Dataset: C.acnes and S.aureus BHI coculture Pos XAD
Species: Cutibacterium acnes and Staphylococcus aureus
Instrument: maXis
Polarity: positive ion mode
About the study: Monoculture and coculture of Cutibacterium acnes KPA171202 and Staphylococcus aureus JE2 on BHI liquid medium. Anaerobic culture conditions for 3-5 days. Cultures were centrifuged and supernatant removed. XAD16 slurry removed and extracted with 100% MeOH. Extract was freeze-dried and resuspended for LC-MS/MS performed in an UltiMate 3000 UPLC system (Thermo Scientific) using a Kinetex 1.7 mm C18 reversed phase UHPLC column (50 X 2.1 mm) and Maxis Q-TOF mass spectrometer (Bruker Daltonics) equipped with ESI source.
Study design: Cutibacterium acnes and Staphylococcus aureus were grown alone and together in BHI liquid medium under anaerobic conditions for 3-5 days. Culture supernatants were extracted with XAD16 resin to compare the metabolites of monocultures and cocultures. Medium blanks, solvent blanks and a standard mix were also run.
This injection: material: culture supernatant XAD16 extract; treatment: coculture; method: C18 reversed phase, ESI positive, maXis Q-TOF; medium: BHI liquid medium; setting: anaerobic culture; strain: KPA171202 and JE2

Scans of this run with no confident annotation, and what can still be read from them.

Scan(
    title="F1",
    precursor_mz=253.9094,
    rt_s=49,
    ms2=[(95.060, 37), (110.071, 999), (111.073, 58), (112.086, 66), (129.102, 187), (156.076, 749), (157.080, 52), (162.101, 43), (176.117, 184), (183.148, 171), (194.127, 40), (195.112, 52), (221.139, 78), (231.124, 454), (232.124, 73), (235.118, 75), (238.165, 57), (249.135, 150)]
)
No confident formula. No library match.

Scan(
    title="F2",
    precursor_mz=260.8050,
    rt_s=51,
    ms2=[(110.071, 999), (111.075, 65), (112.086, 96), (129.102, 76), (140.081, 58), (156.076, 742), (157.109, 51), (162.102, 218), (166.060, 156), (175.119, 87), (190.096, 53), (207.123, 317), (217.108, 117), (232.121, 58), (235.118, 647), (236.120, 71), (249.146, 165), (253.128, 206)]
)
No confident formula. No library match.

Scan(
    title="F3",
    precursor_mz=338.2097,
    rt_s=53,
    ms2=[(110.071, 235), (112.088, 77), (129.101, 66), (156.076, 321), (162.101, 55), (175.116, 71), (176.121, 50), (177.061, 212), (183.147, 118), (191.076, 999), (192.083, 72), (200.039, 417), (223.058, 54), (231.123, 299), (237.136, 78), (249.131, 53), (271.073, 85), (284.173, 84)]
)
Low-mass fragments fit 162.101 C9H12N3+. No confident formula. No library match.
